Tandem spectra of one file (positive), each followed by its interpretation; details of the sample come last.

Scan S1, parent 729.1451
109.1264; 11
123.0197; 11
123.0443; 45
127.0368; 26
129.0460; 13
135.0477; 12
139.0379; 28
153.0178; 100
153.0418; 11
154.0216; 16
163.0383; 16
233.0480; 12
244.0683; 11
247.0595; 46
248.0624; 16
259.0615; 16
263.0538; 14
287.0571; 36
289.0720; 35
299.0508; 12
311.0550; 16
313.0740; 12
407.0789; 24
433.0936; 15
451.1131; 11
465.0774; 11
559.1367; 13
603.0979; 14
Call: Likely formula C37H28O16 ([M+H]+, ion C37H29O16+). A better scan would help confirm this. (p = 0.75). RT = 6.6 min.
Peak formulas, by exact mass: m/z 603.0979 C27H23O16+; m/z 559.1367 C34H23O8+; m/z 433.0936 C24H17O8+; m/z 311.0550 C17H11O6+; m/z 263.0538 C13H11O6+; m/z 247.0595 C13H11O5+; m/z 163.0383 C9H7O3+; m/z 153.0178 C7H5O4+; m/z 139.0379 C7H7O3+; m/z 123.0443 C7H7O2+

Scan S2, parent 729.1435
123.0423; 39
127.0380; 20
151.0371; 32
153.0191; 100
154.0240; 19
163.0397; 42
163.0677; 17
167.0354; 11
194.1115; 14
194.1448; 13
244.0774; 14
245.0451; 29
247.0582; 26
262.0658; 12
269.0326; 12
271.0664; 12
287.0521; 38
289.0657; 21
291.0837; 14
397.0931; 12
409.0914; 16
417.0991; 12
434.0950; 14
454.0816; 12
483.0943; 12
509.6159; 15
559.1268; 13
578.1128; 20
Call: The ion is C37H29O16+. A better scan would help confirm this. RT = 6.8 min

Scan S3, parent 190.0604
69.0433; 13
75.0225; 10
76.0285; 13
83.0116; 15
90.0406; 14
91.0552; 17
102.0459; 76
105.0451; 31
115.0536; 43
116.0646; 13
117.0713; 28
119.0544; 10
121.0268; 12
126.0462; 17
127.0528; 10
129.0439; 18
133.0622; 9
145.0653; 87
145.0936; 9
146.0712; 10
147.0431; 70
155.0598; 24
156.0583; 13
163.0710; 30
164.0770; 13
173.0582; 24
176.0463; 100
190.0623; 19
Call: Ion formula probably C9H8N3O2+. A better scan would help confirm this. RT = 6.6 min

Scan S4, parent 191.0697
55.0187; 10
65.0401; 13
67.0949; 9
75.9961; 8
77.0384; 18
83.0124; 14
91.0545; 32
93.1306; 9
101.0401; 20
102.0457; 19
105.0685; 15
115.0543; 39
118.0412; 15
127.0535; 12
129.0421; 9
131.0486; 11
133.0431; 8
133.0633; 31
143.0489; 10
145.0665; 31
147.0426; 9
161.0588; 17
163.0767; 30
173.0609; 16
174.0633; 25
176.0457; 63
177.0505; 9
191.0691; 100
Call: Likely formula C11H10O3 ([M+H]+, ion C11H11O3+). RT = 6.7 min

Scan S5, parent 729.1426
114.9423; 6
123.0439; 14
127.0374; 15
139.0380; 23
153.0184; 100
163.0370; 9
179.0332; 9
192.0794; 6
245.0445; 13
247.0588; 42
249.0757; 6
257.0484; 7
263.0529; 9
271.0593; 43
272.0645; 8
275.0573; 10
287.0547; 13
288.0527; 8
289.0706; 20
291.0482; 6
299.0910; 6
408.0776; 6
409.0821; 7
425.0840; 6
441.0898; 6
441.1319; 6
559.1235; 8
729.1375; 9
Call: Likely formula C37H28O16 ([M+H]+, ion C37H29O16+). (p = 0.76). RT = 6.7 min.
Peak formulas, by exact mass: m/z 729.1375 C37H29O16+ precursor; m/z 559.1235 C30H23O11+; m/z 441.1319 C27H21O6+; m/z 425.0840 C22H17O9+; m/z 299.0910 C17H15O5+; m/z 291.0482 C14H11O7+; m/z 289.0706 C15H13O6+; m/z 287.0547 C15H11O6+; m/z 271.0593 C15H11O5+; m/z 249.0757 C13H13O5+; m/z 247.0588 C13H11O5+; m/z 245.0445 C13H9O5+; m/z 179.0332 C9H7O4+; m/z 153.0184 C7H5O4+; m/z 139.0380 C7H7O3+; m/z 123.0439 C7H7O2+

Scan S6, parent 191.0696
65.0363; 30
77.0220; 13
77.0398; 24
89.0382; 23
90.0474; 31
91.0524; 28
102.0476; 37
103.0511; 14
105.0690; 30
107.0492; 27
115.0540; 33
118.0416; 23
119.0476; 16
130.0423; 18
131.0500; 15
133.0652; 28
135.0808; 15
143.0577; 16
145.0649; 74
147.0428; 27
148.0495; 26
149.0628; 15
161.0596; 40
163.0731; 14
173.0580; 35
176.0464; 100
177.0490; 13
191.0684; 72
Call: Mass differences fit CH2O to 161.0596, CH2O2 to 145.0649, C2H4O2 to 131.0500, C3H2O3 to 105.0690. Formula candidates: C11H11O3+ (score 0.94, explains 50%). Assuming C11H11O3+: main product ions: 161.0596 C10H9O2+, 145.0649 C10H9O+, 135.0808 C9H11O+, 133.0652 C9H9O+, 115.0540 C9H7+, 107.0492 C7H7O+, 105.0690 C8H9+, 89.0382 C7H5+. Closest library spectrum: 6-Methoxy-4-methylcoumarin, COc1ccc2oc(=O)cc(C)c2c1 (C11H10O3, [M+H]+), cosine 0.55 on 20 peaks; too weak to name it. RT = 6.7 min

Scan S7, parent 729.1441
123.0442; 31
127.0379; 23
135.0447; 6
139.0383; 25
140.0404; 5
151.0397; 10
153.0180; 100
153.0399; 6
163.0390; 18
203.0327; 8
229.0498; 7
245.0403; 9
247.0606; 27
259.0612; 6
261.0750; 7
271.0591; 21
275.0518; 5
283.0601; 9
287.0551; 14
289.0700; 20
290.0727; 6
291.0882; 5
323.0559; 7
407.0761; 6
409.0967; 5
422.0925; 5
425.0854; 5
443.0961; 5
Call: Likely formula C37H28O16 ([M+H]+, ion C37H29O16+). (p = 0.77). RT = 6.9 min.
Peak formulas, by exact mass: m/z 443.0961 C22H19O10+; m/z 425.0854 C22H17O9+; m/z 407.0761 C22H15O8+; m/z 323.0559 C18H11O6+; m/z 289.0700 C15H13O6+; m/z 287.0551 C15H11O6+; m/z 283.0601 C16H11O5+; m/z 271.0591 C15H11O5+; m/z 261.0750 C14H13O5+; m/z 259.0612 C14H11O5+; m/z 247.0606 C13H11O5+; m/z 229.0498 C13H9O4+; m/z 203.0327 C11H7O4+; m/z 163.0390 C9H7O3+; m/z 153.0399 C4H9O6+; m/z 153.0180 C7H5O4+; m/z 151.0397 C8H7O3+; m/z 139.0383 C7H7O3+; m/z 135.0447 C8H7O2+; m/z 127.0379 C6H7O3+; m/z 123.0442 C7H7O2+

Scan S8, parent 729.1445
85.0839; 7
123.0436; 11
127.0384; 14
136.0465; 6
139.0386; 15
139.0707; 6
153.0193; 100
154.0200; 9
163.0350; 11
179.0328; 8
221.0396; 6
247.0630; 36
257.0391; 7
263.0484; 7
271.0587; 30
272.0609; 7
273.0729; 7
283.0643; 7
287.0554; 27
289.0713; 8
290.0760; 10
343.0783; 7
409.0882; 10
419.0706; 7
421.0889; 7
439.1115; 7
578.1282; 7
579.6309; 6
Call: Likely formula C37H28O16 ([M+H]+, ion C37H29O16+). RT = 6.8 min

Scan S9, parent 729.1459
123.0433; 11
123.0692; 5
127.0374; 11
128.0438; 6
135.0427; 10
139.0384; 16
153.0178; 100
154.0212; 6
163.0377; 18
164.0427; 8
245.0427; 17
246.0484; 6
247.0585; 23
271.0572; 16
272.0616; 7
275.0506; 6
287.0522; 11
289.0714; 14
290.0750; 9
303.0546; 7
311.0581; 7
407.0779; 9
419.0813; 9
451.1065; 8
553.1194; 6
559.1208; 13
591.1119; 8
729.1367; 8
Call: Likely formula C37H28O16 ([M+H]+, ion C37H29O16+). (p = 0.77). RT = 6.6 min.
Peak formulas, by exact mass: m/z 729.1367 C37H29O16+ precursor; m/z 591.1119 C30H23O13+; m/z 559.1208 C30H23O11+; m/z 407.0779 C22H15O8+; m/z 289.0714 C15H13O6+; m/z 247.0585 C13H11O5+; m/z 153.0178 C7H5O4+; m/z 139.0384 C7H7O3+; m/z 123.0433 C7H7O2+

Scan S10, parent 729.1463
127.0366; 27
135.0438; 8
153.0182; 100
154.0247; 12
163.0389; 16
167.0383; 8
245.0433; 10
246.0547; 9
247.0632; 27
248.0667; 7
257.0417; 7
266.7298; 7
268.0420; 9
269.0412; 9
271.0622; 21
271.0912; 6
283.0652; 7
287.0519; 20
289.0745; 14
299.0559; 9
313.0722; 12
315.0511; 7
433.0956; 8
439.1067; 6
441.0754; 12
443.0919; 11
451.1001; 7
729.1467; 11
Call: Likely formula C37H28O16 ([M+H]+, ion C37H29O16+). (p = 0.76). RT = 6.8 min.
Peak formulas, by exact mass: m/z 729.1467 C37H29O16+ precursor; m/z 451.1001 C24H19O9+; m/z 443.0919 C29H15O5+; m/z 315.0511 C16H11O7+; m/z 299.0559 C16H11O6+; m/z 283.0652 C9H15O10+; m/z 245.0433 C13H9O5+; m/z 163.0389 C9H7O3+; m/z 153.0182 C7H5O4+; m/z 135.0438 C8H7O2+

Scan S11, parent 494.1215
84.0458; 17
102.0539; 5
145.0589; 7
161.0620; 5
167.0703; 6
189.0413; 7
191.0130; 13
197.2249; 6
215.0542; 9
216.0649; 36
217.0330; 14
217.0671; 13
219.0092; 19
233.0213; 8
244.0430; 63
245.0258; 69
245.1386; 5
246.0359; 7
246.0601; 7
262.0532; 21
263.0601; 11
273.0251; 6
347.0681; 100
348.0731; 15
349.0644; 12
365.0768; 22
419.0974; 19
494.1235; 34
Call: Likely formula C21H23N3O9S ([M+H]+, ion C21H24N3O9S+). (p = 0.78). RT = 6.7 min.
Peak formulas, by exact mass: m/z 494.1235 C21H24N3O9S+ precursor; m/z 365.0768 C19H13N2O6+; m/z 347.0681 C16H15N2O5S+; m/z 273.0251 C10H9O9+; m/z 262.0532 C13H12NO3S+; m/z 246.0601 C9H12NO7+; m/z 245.0258 C13H9O3S+; m/z 244.0430 C13H10NO2S+; m/z 219.0092 C9H5N3O2S+•; m/z 217.0330 C8H9O7+; m/z 215.0542 C9H11O6+; m/z 167.0703 C9H11O3+; m/z 161.0620 C7H13O2S+; m/z 102.0539 C4H8NO2+
Structure candidates for C21H23N3O9S [M+H]+, most likely first: CC1=C(SCC(NC(=O)CCC(N)C(=O)O)C(=O)NCC(=O)O)C(=O)c2c(O)cccc2C1=O (0.50); other (0.50)

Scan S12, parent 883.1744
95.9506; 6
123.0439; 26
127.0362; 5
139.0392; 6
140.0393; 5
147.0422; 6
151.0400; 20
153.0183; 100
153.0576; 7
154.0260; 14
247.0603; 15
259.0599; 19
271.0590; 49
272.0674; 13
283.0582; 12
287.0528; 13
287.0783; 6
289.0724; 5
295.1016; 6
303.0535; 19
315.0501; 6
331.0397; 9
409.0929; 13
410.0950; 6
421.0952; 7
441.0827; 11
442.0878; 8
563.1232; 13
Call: Fragments with one fitting formula: 139.0392 C7H7O3+, 123.0439 C7H7O2+. RT = 6.9 min

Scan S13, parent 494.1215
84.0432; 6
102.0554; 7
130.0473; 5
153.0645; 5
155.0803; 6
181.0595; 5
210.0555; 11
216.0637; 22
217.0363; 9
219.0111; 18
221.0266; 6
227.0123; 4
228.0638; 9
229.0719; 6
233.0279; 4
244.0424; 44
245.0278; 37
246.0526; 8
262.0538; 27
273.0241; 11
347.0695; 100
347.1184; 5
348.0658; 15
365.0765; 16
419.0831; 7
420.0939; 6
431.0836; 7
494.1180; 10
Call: Likely formula C21H23N3O9S ([M+H]+, ion C21H24N3O9S+). (p = 0.79). RT = 6.7 min.
Peak formulas, by exact mass: m/z 494.1180 C21H24N3O9S+ precursor; m/z 365.0765 C19H13N2O6+; m/z 347.0695 C16H15N2O5S+; m/z 273.0241 C10H9O9+; m/z 262.0538 C13H12NO3S+; m/z 244.0424 C13H10NO2S+; m/z 233.0279 C8H9O8+; m/z 228.0638 C5H14N3O5S+; m/z 221.0266 C11H9O3S+; m/z 219.0111 C11H7O3S+; m/z 216.0637 C4H14N3O5S+; m/z 102.0554 C4H8NO2+
Structure candidates for C21H23N3O9S [M+H]+, most likely first: CC1=C(SCC(NC(=O)CCC(N)C(=O)O)C(=O)NCC(=O)O)C(=O)c2c(O)cccc2C1=O (0.50); other (0.50)

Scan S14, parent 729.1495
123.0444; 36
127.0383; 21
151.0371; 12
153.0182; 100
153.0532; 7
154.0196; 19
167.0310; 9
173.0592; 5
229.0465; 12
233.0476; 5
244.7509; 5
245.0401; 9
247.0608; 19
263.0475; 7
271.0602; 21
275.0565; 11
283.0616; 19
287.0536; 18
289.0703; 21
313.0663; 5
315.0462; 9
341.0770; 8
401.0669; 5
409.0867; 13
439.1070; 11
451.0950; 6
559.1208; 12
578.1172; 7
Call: Ion formula probably C34H33O16S+. A better scan would help confirm this. (p = 0.70). RT = 6.8 min.
Peak formulas, by exact mass: m/z 559.1208 C30H23O11+; m/z 409.0867 C26H17O3S+; m/z 315.0462 C20H11O2S+; m/z 313.0663 C21H13OS+; m/z 289.0703 C15H13O6+; m/z 283.0616 C13H15O5S+; m/z 275.0565 C11H15O6S+; m/z 271.0602 C15H11O5+; m/z 247.0608 C13H11O5+; m/z 233.0476 C9H13O5S+; m/z 173.0592 C11H9O2+; m/z 153.0182 C7H5O4+; m/z 127.0383 C6H7O3+; m/z 123.0444 C7H7O2+

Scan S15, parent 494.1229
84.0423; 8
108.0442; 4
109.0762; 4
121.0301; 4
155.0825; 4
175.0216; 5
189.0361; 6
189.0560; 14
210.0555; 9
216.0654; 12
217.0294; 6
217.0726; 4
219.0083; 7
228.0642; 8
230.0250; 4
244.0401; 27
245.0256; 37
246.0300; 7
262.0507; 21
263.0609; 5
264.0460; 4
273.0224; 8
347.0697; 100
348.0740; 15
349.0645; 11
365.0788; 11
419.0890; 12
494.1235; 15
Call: Likely formula C21H23N3O9S ([M+H]+, ion C21H24N3O9S+). (p = 0.79). RT = 6.7 min.
Peak formulas, by exact mass: m/z 494.1235 C21H24N3O9S+ precursor; m/z 419.0890 C19H19N2O7S+ loss of C2H5NO2; m/z 365.0788 C16H17N2O6S+; m/z 347.0697 C16H15N2O5S+; m/z 217.0294 C3H9N2O9+; m/z 175.0216 C10H7OS+
Structure candidates for C21H23N3O9S [M+H]+, most likely first: CC1=C(SCC(NC(=O)CCC(N)C(=O)O)C(=O)NCC(=O)O)C(=O)c2c(O)cccc2C1=O (0.50); other (0.50)

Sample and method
Organism or sample type: Nepenthes x ventrata
Acquired on: Bruker Daltonics maXis series
Sample: time: 72 h; treatment: untreated (no prey); extract: polar (methanol buffer); method: concentrated injection, positive mode; material: pitcher tissue
Title: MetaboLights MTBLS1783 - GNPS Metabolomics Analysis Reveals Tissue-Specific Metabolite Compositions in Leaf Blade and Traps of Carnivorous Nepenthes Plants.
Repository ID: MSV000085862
